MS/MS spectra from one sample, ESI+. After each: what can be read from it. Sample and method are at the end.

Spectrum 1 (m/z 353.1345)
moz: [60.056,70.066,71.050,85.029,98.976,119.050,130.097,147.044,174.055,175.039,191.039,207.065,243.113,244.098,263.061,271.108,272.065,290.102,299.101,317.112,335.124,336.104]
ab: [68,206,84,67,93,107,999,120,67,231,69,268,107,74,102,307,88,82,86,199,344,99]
assignment: [null,"C4H8N+","C4H7O+","C4H5O2+",null,"C8H7O+",null,"C9H7O2+","C10H8NO2+","C10H7O3+",null,"C11H11O4+","C14H15N2O2+","C14H14NO3+",null,"C15H15N2O3+ (loss of CH6O4)",null,"C15H16NO5+ (loss of CH5NO2)",null,null,"C16H19N2O6+ (loss of H2O)",null]
-> Best ion formula, uncertain: C16H21N2O7+. This ion alone may not settle the call. Estimated probability 0.75. The spectrum may be mixed. Elutes at 5.1 min. Collision energy 40.

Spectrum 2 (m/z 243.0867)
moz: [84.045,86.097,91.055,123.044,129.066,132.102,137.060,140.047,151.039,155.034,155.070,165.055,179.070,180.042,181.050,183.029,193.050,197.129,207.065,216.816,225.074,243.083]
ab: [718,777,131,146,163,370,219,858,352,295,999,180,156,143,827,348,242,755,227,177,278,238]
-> By mass alone: 123.044 C7H7O2+, 91.055 C7H7+, 84.045 C4H6NO+. The spectrum may be mixed. Elutes at 5.1 min. Collision energy 40.

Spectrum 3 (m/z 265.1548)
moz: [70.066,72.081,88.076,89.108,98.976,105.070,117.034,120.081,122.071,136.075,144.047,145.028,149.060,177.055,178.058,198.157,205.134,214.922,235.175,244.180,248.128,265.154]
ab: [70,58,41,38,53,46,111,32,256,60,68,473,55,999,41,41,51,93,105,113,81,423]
assignment: ["C4H8N+","C4H10N+","C4H10NO+",null,null,"C8H9+","C8H5O+",null,null,"C8H10NO+",null,"C9H5O2+","C9H9O2+","C10H9O3+ (loss of C4H12N2)",null,null,"C12H17N2O+ (loss of C2H4O2)",null,null,null,null,"precursor"]
-> [M+H]+ of C14H20N2O3; best candidate, uncertain: Feruloylputrescine, COc1cc(C=CC(=O)NCCCCN)ccc1O. Class: Cinnamic acids and derivatives. Estimated probability 0.60. The spectrum may be mixed. Elutes at 5.1 min. Collision energy 40.
Chance of each structure for C14H20N2O3 [M+H]+: Feruloylputrescine, COc1cc(C=CC(=O)NCCCCN)ccc1O (0.60); COc1ccc(C=CC(=O)NCCCCN)cc1O (0.10); other (0.30)

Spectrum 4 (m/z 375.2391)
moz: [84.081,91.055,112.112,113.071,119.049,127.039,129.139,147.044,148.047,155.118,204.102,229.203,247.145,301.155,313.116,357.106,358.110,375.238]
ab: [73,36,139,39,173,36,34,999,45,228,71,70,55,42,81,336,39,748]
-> By mass alone: 112.112 C7H14N+, 84.081 C5H10N+. The spectrum may be mixed. Elutes at 5.1 min. Collision energy 40.

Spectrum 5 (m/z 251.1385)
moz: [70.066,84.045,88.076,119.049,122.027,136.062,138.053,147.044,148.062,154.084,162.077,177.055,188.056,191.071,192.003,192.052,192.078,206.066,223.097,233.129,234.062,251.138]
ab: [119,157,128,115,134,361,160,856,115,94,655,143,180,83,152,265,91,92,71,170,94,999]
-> By mass alone: 148.062 C6H6N5+, 88.076 C4H10NO+, 84.045 C4H6NO+, 70.066 C4H8N+. The spectrum may be mixed. Elutes at 5.1 min. Collision energy 40.

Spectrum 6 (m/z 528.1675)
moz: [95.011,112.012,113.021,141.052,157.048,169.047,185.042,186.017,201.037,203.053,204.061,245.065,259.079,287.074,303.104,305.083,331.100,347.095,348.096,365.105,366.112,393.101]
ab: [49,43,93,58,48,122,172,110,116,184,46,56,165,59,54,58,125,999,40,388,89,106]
assignment: ["C3H4NaO2+",null,"C3H6NaO3+","C5H10NaO3+","C5H10NaO4+","C6H10NaO4+","C6H10NaO5+","C8H5NNaO3+","C6H10NaO6+","C6H12NaO6+",null,"C8H14NaO7+","C9H16NaO7+","C10H16NaO8+",null,null,"C12H20NaO9+","C12H20NaO10+",null,"C12H22NaO11+",null,"C13H22NaO12+"]
-> C21H31NNaO13+; most likely C21H31NO13 as [M+Na]+. No structure assigned. This scan alone may not settle the call. Estimated probability 0.89. The spectrum may be mixed. Elutes at 5.1 min. Collision energy 40.

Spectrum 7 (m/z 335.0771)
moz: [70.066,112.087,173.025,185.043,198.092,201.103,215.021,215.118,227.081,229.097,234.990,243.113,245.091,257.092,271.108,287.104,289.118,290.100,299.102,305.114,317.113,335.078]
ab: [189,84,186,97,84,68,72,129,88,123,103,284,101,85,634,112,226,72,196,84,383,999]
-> Likely metal adduct ion. Estimated probability 0.59. The spectrum may be mixed. Elutes at 5.1 min. Collision energy 40.

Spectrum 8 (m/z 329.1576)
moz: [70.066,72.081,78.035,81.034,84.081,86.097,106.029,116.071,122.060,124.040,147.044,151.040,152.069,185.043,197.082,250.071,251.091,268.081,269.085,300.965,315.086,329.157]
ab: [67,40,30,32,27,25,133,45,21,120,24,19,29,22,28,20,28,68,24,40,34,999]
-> By mass alone: 124.040 C6H6NO2+, 122.060 C7H8NO+, 116.071 C5H10NO2+, 86.097 C5H12N+, 84.081 C5H10N+, 81.034 C5H5O+, 78.035 C5H4N+, 72.081 C4H10N+, 70.066 C4H8N+. Elutes at 5.1 min. Collision energy 40.

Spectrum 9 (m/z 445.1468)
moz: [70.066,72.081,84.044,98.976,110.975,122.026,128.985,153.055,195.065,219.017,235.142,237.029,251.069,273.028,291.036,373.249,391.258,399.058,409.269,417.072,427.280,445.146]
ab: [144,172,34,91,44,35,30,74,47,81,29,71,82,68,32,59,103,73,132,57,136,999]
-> By mass alone: 153.055 C8H9O3+, 84.044 C4H6NO+, 72.081 C4H10N+, 70.066 C4H8N+. The spectrum may be mixed. Elutes at 5.1 min. Collision energy 40.

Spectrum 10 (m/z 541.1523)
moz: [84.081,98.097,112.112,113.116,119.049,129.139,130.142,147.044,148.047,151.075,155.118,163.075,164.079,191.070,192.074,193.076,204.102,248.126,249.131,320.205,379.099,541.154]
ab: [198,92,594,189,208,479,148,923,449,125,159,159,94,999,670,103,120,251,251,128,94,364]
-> By mass alone: 129.139 C7H17N2+, 112.112 C7H14N+, 98.097 C6H12N+, 84.081 C5H10N+. The spectrum may be mixed. Elutes at 5.2 min. Collision energy 40.

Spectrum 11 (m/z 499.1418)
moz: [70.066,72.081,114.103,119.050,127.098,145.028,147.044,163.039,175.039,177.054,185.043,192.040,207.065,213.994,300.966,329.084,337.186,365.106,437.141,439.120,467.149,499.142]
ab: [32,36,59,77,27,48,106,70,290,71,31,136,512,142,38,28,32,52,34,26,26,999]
assignment: [null,null,null,"C8H7O+",null,"C9H5O2+","C9H7O2+","C9H7O3+","C10H7O3+","C10H9O3+","C6H10NaO5+","C8H9NaO4+•","C11H11O4+",null,null,"C12H18NaO9+",null,"C12H22NaO11+",null,null,null,"precursor"]
-> C20H28NaO13+; most likely C20H28O13 as [M+Na]+. No structure assigned. This scan alone may not settle the call. Estimated probability 0.93. The spectrum may be mixed. Elutes at 5.2 min. Collision energy 40.
Chance of each structure for C20H28O13 [M+Na]+: COc1cc(O)cc(OC)c1OC1OC(COC(=O)CC(C)(O)CC(=O)O)C(O)C(O)C1O (0.12); other (0.88)

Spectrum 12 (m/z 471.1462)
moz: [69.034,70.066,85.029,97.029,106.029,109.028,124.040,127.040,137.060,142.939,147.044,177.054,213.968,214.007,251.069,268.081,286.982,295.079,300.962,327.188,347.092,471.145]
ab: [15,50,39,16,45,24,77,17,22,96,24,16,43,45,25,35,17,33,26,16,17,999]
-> By mass alone: 127.040 C6H7O3+, 124.040 C6H6NO2+, 109.028 C6H5O2+, 97.029 C5H5O2+, 85.029 C4H5O2+, 70.066 C4H8N+, 69.034 C4H5O+. Elutes at 5.2 min. Collision energy 40.

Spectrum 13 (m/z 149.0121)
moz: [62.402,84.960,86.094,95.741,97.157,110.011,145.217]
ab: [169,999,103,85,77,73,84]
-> Probably not a sample metabolite as such: calcium adduct ion, CaC3H9O4+. This scan alone may not settle the call. Estimated probability 0.94. Elutes at 5.2 min. Collision energy 40.

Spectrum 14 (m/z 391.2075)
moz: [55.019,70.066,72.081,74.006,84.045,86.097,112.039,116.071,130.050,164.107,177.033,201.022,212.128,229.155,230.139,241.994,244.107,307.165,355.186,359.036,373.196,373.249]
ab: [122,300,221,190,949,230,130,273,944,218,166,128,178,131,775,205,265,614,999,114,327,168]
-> Mass differences fit 2 H2O to 355.186. By mass alone: 130.050 C5H8NO3+, 116.071 C5H10NO2+, 112.039 C5H6NO2+, 86.097 C5H12N+, 84.045 C4H6NO+, 72.081 C4H10N+, 70.066 C4H8N+, 55.019 C3H3O+. The spectrum may be mixed. Elutes at 5.2 min. Collision energy 40.

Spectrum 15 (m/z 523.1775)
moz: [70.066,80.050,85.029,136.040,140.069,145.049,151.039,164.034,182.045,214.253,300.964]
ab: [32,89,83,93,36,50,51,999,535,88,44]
assignment: [null,"C5H6N+","C4H5O2+","C7H6NO2+",null,"C6H9O4+","C8H7O3+","C8H6NO3+","C8H8NO4+",null,null]
-> [M+NH4]+ of C20H27NO14; probably DIBOA + O-Hex-Hex, O=C1C(OC2OC(CO)C(OC3OC(CO)C(O)C(O)C3O)C(O)C2O)Oc2ccccc2N1O or a near isomer. Class: Benzoxazines. Estimated probability 0.88. Elutes at 5.2 min. Collision energy 40.
Chance of each structure for C20H27NO14 [M+NH4]+: DIBOA + O-Hex-Hex, O=C1C(OC2OC(CO)C(OC3OC(CO)C(O)C(O)C3O)C(O)C2O)Oc2ccccc2N1O (0.36); O=C1C(OC2OC(COC3OC(CO)C(O)C(O)C3O)C(O)C(O)C2O)Oc2ccccc2N1O (in silico) (0.03); other (0.61)

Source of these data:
Species: Triticum aestivum
Mass spectrometer: Thermo Q Exactive HF-X Orbitrap
Strain: Zhoumai 22
Material: grain
Extract: 80% methanol
Method: positive polarity, C18
This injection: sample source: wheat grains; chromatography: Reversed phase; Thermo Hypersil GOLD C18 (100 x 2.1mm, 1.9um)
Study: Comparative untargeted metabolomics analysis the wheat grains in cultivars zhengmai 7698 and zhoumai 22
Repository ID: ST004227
